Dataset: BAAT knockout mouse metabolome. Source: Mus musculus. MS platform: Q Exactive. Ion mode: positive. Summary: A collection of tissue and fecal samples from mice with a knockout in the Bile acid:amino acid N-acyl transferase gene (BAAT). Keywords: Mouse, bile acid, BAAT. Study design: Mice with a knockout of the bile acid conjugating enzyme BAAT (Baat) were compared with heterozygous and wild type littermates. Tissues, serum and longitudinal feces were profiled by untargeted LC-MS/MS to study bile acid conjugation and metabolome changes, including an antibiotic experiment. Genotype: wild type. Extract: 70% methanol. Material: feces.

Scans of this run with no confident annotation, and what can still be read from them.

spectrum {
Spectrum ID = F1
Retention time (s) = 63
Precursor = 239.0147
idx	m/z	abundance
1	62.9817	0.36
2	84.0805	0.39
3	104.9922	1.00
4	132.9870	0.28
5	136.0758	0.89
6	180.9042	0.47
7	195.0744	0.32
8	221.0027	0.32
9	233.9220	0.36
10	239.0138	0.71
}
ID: Not annotated.

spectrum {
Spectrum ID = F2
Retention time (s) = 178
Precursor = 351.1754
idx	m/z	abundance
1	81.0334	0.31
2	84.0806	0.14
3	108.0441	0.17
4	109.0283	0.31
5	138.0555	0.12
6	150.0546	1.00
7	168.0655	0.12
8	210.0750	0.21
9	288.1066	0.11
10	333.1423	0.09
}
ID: By mass alone: 168.0655 C8H10NO3+, 138.0555 C7H8NO2+, 109.0283 C6H5O2+, 108.0441 C6H6NO+, 84.0806 C5H10N+, 81.0334 C5H5O+.

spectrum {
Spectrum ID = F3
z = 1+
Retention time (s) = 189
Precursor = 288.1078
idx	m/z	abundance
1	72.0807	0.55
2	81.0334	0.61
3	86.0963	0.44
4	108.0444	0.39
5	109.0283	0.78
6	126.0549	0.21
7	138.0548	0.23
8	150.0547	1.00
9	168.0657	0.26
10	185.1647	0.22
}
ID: Best ion formula, uncertain: C12H18NO7+. (p = 0.78).
Peak formulas, by exact mass: 72.0807: C4H10N+; 81.0334: C5H5O+; 86.0963: C5H12N+; 108.0444: C6H6NO+; 109.0283: C6H5O2+; 126.0549: C6H8NO2+; 138.0548: C7H8NO2+; 150.0547: C8H8NO2+; 168.0657: C8H10NO3+
Candidates, with the chance of each: CC(=O)OCC1OC2OC(C)=NC2C(O)C1OC(C)=O as [M+H]+, p=0.11; CC(=O)NC1C(O)OC(COC(C)=O)C(OC(C)=O)C1O as [M+H-H2O]+ (in silico), p=0.05; CC(=O)NC1C2OCC(O2)C(OC(C)=O)C1OC(C)=O as [M+H]+, p=0.03; other, p=0.81

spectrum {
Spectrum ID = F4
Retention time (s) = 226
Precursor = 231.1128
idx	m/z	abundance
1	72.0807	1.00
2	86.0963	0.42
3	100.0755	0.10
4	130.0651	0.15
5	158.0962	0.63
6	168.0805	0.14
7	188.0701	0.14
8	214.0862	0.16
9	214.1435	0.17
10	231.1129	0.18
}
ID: [M+H]+ of C13H14N2O2, probably Tetrahydroharman-3-carboxylic acid, CC1NC(C(=O)O)Cc2c1[nH]c1ccccc21. (p = 0.78).
Peak formulas, by exact mass: 72.0807: C4H10N+; 100.0755: C5H10NO+; 130.0651: C9H8N+ indolylmethyl (quinolinium); 158.0962: C11H12N+ (C2H3NO2 lost); 168.0805: C12H10N+ (CH5NO2 lost); 188.0701: C11H10NO2+ (C2H5N lost); 214.0862: C13H12NO2+ (NH3 lost); 231.1129: precursor
Candidates for C13H14N2O2 [M+H]+, with the chance of each: Tetrahydroharman-3-carboxylic acid, CC1NC(C(=O)O)Cc2c1[nH]c1ccccc21, p=0.78; CC1c2c([nH]c3ccccc23)CNC1C(=O)O, p=0.04; other, p=0.18

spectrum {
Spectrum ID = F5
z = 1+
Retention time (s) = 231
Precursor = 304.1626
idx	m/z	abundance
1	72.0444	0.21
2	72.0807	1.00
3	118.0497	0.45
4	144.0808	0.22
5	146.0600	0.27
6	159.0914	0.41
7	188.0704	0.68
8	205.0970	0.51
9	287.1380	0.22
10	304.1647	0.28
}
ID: Tentative formulas, best first: C14H23N3NaO3+ 0.20. By mass alone: 118.0497 C4H8NO3+, 72.0807 C4H10N+, 72.0444 C3H6NO+.

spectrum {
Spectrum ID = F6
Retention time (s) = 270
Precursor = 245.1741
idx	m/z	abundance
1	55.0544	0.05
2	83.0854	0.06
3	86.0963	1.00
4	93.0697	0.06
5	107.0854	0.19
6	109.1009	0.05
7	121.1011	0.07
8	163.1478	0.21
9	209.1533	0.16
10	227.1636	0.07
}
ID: Losses from the precursor: 2 H2O to 209.1533. By mass alone: 109.1009 C8H13+, 86.0963 C5H12N+, 83.0854 C6H11+, 55.0544 C4H7+. Often a marker: 86.0963 (leucine or isoleucine immonium); isomers are possible.

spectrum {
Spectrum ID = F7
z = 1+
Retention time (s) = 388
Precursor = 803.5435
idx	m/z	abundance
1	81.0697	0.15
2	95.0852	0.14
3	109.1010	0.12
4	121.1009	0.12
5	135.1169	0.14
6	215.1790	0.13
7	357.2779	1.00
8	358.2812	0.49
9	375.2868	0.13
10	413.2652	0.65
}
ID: Best ion formula, uncertain: C48H76NaO8+. A better scan would help confirm this. (p = 0.73).
Peak formulas, by exact mass: 81.0697: C6H9+; 95.0852: C7H11+; 109.1010: C8H13+; 121.1009: C9H13+; 135.1169: C10H15+; 215.1790: C16H23+; 357.2779: C24H37O2+; 375.2868: C22H40NaO3+; 413.2652: C24H38NaO4+

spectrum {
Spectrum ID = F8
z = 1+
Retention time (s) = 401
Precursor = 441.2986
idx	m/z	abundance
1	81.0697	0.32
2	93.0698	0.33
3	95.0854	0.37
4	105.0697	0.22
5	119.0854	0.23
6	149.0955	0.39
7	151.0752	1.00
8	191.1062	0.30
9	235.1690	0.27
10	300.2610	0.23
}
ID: Best ion formula, uncertain: C28H41O4+. (p = 0.69).
Peak formulas, by exact mass: 81.0697: C6H9+; 93.0698: C7H9+; 95.0854: C7H11+; 105.0697: C8H9+; 119.0854: C9H11+; 149.0955: C10H13O+; 151.0752: C9H11O2+; 191.1062: C12H15O2+; 235.1690: C15H23O2+
Candidates for C28H40O4 [M+H]+, with the chance of each: 13'-carboxy-gamma-tocotrienol, CC(=CCCC(C)=CCCC1(C)CCc2cc(O)c(C)c(C)c2O1)CCC=C(C)C(=O)O, p=0.33; CC(=CCCC1(C)CCc2cc(O)cc(C)c2O1)CCC=C(C)CC(C)C=C(C)C(=O)O, p=0.05; CC(=CCCC(C)=CCCC1(C)CCc2c(C)c(O)cc(C)c2O1)CCC=C(C)C(=O)O, p=0.03; other, p=0.59
